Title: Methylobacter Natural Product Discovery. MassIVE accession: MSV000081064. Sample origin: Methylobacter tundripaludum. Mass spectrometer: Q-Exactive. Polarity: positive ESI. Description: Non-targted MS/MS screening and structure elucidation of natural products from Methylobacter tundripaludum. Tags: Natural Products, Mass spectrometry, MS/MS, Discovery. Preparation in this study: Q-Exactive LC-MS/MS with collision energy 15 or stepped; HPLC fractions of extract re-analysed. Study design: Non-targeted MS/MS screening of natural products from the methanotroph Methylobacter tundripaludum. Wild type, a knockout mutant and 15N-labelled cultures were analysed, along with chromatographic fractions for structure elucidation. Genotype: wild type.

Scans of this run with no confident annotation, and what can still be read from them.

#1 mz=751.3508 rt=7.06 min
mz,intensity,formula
91.927,10,
151.073,11,C7H12NaO2+
163.073,100,C8H12NaO2+
177.089,17,C9H14NaO2+
181.123,15,C11H17O2+
207.100,33,C10H16NaO3+
239.126,12,C11H20NaO4+
269.136,9,C12H22NaO5+
467.781,10,
745.246,8,
Call: Ion formula probably C36H56NaO15+.

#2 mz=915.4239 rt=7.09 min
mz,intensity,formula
99.055,100,C4H7N2O+
121.065,70,C8H9O+
130.065,37,C9H8N+
139.050,43,C6H7N2O2+
147.081,45,C10H11O+
159.092,30,C10H11N2+
173.096,56,C12H13O+
187.087,51,C11H11N2O+
210.088,74,C9H12N3O3+
258.124,50,C14H16N3O2+
Call: C46H59N8O12+; most likely C46H58N8O12 as [M+H]+. No structure assigned.

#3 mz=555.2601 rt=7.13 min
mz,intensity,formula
146.060,50,C9H8NO+
151.112,67,C10H15O+
158.060,54,C10H8NO+
186.092,43,C12H12NO+
240.077,90,C13H10N3O2+
254.092,100,C14H12N3O2+
296.164,46,C19H22NO2+
298.180,40,C19H24NO2+
337.160,73,C25H21O+
368.127,63,C24H18NO3+
Call: C32H35N4O5+; most likely C32H34N4O5 as [M+H]+. No structure assigned.

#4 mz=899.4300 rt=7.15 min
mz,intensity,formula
99.055,81,C4H7N2O+
121.065,77,C8H9O+
139.050,39,C6H7N2O2+
147.081,46,C10H11O+
158.093,34,C6H12N3O2+
173.096,100,C12H13O+
187.087,28,C11H11N2O+
210.088,40,C9H12N3O3+
258.124,43,C14H16N3O2+
293.154,27,C20H21O2+
Call: Ion formula probably C46H59N8O11+.

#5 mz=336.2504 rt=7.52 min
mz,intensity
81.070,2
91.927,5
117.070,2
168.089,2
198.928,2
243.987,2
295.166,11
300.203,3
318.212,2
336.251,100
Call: Small ions: 117.070 C9H9+, 81.070 C6H9+.

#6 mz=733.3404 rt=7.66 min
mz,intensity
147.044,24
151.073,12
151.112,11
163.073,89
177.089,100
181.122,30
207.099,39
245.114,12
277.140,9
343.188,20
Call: Tentative formulas, best first: C36H54NaO14+ (87% of fragment height). Small ions: 151.112 C10H15O+.

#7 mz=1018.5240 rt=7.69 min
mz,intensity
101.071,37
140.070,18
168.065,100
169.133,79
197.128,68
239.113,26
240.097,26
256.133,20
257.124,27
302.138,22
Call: Small ions: 101.071 C4H9N2O+.

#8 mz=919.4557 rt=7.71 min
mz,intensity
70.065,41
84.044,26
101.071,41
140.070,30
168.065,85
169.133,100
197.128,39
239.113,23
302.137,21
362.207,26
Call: Small ions: 101.071 C4H9N2O+, 84.044 C4H6NO+, 70.065 C4H8N+.

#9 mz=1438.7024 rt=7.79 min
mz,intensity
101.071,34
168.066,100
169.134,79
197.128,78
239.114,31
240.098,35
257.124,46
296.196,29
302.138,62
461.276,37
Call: Small ions: 101.071 C4H9N2O+.

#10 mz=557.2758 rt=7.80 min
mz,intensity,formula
130.065,100,C9H8N+
146.060,5,C9H8NO+
151.112,11,C10H15O+
158.060,5,C10H8NO+
241.085,15,C13H11N3O2+•
242.092,5,C13H12N3O2+
260.103,5,C13H14N3O3+
Call: Ion formula probably C32H37N4O5+.

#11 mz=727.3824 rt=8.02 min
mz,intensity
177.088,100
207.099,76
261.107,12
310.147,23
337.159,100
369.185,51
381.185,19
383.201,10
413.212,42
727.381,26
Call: Ion formula probably C27H52N12NaO10+.
Chance of each structure for C27H52N12O10 [M+Na]+: COCN(COC)c1nc(N(COC)COC)nc(N(COC)CN(COC)c2nc(N(COC)COC)nc(N(COC)COC)n2)n1, p=0.46; none of these, p=0.54

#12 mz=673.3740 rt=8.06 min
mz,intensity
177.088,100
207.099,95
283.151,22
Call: Tentative formulas, best first: C32H58NaO13+ (100% of fragment height).

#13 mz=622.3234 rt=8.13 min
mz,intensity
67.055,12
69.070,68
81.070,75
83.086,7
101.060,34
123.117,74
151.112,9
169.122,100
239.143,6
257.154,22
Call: Tentative formulas, best first: C32H48NO11+ (100% of fragment height). Small ions: 169.122 C10H17O2+, 151.112 C10H15O+, 123.117 C9H15+, 101.060 C5H9O2+, 83.086 C6H11+, 81.070 C6H9+, 69.070 C5H9+, 67.055 C5H7+.

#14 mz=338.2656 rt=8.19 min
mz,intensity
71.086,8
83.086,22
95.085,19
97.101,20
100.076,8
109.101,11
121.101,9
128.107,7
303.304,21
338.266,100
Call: Small ions: 121.101 C9H13+, 109.101 C8H13+, 97.101 C7H13+, 95.085 C7H11+, 83.086 C6H11+, 71.086 C5H11+.

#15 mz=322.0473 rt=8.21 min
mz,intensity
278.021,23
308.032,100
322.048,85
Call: Tentative formulas, best first: C14H13NO6P+ (100% of fragment height); C15H13ClNO5+ (100% of fragment height).

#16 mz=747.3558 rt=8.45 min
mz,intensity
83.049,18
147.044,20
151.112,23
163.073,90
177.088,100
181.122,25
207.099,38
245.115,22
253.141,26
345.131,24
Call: Tentative formulas, best first: C37H56NaO14+ (97% of fragment height). Small ions: 151.112 C10H15O+, 83.049 C5H7O+.

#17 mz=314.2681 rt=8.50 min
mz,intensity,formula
62.060,100,C2H8NO+
81.070,7,C6H9+
95.085,8,C7H11+
109.101,6,C8H13+
141.127,6,C9H17O+
296.257,23,C18H34NO2+ (loss of H2O)
297.241,13,C18H33O3+ (loss of NH3)
314.268,7,C18H36NO3+ (precursor)
Call: C18H36NO3+; most likely C18H35NO3 as [M+H]+. No structure assigned. Class: Organonitrogen compounds.

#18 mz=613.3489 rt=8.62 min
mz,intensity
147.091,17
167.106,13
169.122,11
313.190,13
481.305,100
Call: Tentative formulas, best first: C34H49N2O8+ (74% of fragment height). Precursor loses C5H8O4 to 481.305. Small ions: 147.091 C9H11N2+.

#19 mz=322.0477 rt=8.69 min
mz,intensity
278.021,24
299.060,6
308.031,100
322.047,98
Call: Tentative formulas, best first: C15H13ClNO5+ (88% of fragment height).

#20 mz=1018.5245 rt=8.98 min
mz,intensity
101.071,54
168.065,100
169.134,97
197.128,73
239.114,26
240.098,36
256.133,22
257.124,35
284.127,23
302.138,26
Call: Small ions: 101.071 C4H9N2O+.

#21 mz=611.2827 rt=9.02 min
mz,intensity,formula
99.080,10,C6H11O+
177.088,42,C9H14NaO2+
191.104,14,C10H16NaO2+
207.099,36,C10H16NaO3+
275.052,56,C12H12NaO6+
315.221,8,
443.167,100,C22H28NaO8+
447.235,28,C23H36NaO7+
570.407,8,
611.282,74,C32H44NaO10+ (precursor)
Call: Ion formula probably C32H44NaO10+.

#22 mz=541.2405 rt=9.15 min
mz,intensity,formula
275.053,36,C12H12NaO6+
285.109,4,C15H18NaO4+
373.126,100,
443.169,25,
541.241,38,C28H38NaO9+ (precursor)
Call: C28H38NaO9+; most likely C28H38O9 as [M+Na]+. No structure assigned.

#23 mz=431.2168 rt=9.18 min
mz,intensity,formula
69.070,9,C5H9+
81.070,13,C6H9+
83.086,10,C6H11+
95.085,11,C7H11+
97.101,11,C7H13+
120.966,46,
135.117,9,C10H15+
195.003,8,C3H9NaO6P+
311.257,100,C17H36NaO3+
431.217,23,C19H37NaO7P+ (precursor)
Call: C19H37NaO7P+; most likely C19H37O7P as [M+Na]+. No structure assigned. Class: Glycerophospholipids.

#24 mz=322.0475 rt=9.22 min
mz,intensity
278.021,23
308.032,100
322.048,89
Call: Tentative formulas, best first: C14H13NO6P+ (100% of fragment height); C15H13ClNO5+ (100% of fragment height).

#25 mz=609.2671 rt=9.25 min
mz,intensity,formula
177.088,28,C9H14NaO2+
191.104,11,C10H16NaO2+
441.151,100,C22H26NaO8+
609.267,55,C32H42NaO10+ (precursor)
Call: C32H42NaO10+; most likely C32H42O10 as [M+Na]+. No structure assigned. Class: Prenol lipids. A better scan would help confirm this.
Chance of each structure for C32H42O10 [M+Na]+: Isoyuanhuadine, C=C(C)C12OC3(C=CC=CCCCCC)OC1C1C4OC4(CO)C(O)C4(O)C(=O)C(C)=CC4C1(O3)C(C)C2OC(C)=O, p=0.40; none of these, p=0.60

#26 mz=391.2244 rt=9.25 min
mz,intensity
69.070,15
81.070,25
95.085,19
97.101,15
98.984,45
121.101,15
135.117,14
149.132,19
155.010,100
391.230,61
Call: Tentative formulas, best first: C19H36O6P+ (94% of fragment height). Small ions: 149.132 C11H17+, 135.117 C10H15+, 121.101 C9H13+, 97.101 C7H13+, 95.085 C7H11+, 81.070 C6H9+, 69.070 C5H9+.

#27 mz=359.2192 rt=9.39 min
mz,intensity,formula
109.028,8,C6H5O2+
144.059,7,
177.088,100,C9H14NaO2+
207.099,12,C10H16NaO3+
229.122,8,
230.934,8,
324.029,8,
332.809,8,
346.150,8,
359.219,85,C20H32NaO4+ (precursor)
Call: Ion formula probably C20H32NaO4+.

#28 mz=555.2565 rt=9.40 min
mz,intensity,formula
275.052,78,C12H12NaO6+
279.119,10,C13H20NaO5+
299.124,4,C16H20NaO4+
387.141,100,C19H24NaO7+
443.167,38,C22H28NaO8+
555.256,51,C29H40NaO9+ (precursor)
Call: Ion formula probably C29H40NaO9+.
Chance of each structure for C29H40O9 [M+Na]+: calactin, CC1CC(O)C2(O)OC3CC4(C=O)C(CCC5C4CCC4(C)C(C6=CC(=O)OC6)CCC54O)CC3OC2O1, p=0.10; none of these, p=0.90

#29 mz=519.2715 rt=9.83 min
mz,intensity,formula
93.893,5,
190.096,11,
273.109,6,C14H18NaO4+
281.124,5,
286.038,5,
299.124,100,C16H20NaO4+
356.195,30,C20H29NaO4+•
431.971,5,
476.953,5,
519.271,40,C30H40NaO6+ (precursor)
Call: Ion formula probably C30H40NaO6+. Class: Prenol lipids.

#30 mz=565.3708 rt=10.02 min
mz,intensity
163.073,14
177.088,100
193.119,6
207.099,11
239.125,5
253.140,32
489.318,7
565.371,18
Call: Not annotated.

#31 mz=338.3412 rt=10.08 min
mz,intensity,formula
69.070,87,C5H9+
71.086,47,C5H11+
83.086,85,C6H11+
95.085,55,C7H11+
97.101,100,C7H13+
111.117,55,C8H15+
121.101,54,C9H13+
303.304,53,C22H39+ (loss of H2O + NH3)
321.315,49,C22H41O+ (loss of NH3)
338.341,73,C22H44NO+ (precursor)
Call: C22H44NO+; most likely C22H43NO as [M+H]+. No structure assigned. Class: Fatty Acyls.

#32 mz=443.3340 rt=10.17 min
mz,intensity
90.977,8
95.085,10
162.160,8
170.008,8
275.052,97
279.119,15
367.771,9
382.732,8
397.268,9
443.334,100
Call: Small ions: 170.008 C6H4NO5+, 162.160 C7H20N3O+, 95.085 C7H11+.

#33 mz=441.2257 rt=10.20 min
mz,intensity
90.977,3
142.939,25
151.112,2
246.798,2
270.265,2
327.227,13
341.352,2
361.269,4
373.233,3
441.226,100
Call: Precursor loses SO3 to 361.269. Small ions: 151.112 C10H15O+.

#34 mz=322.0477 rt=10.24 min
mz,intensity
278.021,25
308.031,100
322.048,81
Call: Tentative formulas, best first: C15H13ClNO5+ (95% of fragment height).
